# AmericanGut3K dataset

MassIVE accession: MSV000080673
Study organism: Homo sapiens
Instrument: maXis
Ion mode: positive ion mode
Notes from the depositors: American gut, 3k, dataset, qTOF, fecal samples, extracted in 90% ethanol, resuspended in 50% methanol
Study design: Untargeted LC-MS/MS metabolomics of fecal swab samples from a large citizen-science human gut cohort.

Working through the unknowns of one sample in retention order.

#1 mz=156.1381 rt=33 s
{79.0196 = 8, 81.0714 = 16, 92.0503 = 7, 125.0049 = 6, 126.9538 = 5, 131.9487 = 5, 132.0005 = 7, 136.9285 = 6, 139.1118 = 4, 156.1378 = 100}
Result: Ion formula C9H18NO+; adduct and structure open.

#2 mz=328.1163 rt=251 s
{149.0224 = 6 = C8H5O3+, 170.0890 = 6, 183.1024 = 5, 198.0890 = 13 = C10H14O4+•, 199.9659 = 6, 202.9571 = 7, 231.8534 = 6, 242.0553 = 6, 282.0758 = 100 = C16H12NO4+ loss of C2H6O, 284.0924 = 39 = C16H14NO4+ loss of C2H4O, 285.8961 = 6, 296.1977 = 6, 300.0880 = 33 = C16H14NO5+ loss of C2H4, 310.9170 = 6}
Result: Best ion formula, uncertain: C18H18NO5+. This scan alone may not settle the call.

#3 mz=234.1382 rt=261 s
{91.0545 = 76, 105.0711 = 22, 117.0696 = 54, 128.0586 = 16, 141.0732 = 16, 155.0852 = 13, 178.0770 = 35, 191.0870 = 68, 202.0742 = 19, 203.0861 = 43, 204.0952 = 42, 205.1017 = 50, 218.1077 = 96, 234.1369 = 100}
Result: Small ions: 155.0852 C12H11+.

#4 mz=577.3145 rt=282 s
{178.0790 = 8, 185.0553 = 8, 191.0842 = 13 = C15H11+, 233.1430 = 10, 243.8942 = 8, 264.8477 = 9, 278.1875 = 100 = C17H26O3+•, 278.9541 = 8, 279.1943 = 13, 379.1066 = 8, 409.2020 = 10 = C25H29O5+, 459.9112 = 8, 471.5657 = 13, 575.3223 = 10}
Result: Best ion formula, uncertain: C33H46NaO7+. Another ion of the same compound would help confirm this.

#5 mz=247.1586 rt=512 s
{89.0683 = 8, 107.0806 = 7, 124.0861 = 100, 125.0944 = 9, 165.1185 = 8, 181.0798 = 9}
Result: Unassigned.

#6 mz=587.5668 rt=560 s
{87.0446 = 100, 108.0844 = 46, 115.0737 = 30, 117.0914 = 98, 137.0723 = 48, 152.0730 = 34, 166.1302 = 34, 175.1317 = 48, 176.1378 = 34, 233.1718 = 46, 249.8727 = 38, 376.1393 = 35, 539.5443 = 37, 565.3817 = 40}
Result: Small ions: 117.0914 C6H13O2+, 87.0446 C4H7O2+.

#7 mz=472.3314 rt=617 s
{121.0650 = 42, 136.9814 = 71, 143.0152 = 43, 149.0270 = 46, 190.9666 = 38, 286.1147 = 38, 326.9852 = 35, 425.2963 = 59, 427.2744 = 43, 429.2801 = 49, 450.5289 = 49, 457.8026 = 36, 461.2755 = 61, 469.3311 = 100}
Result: Mass differences fit C2H7N to 427.2744. Small ions: 121.0650 C8H9O+.

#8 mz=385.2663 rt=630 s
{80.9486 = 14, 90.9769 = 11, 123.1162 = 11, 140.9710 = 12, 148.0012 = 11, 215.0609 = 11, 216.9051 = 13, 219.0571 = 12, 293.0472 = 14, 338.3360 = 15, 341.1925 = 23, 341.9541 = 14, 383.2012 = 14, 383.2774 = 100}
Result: Best ion formula, uncertain: C27H33N2+. This scan alone may not settle the call.
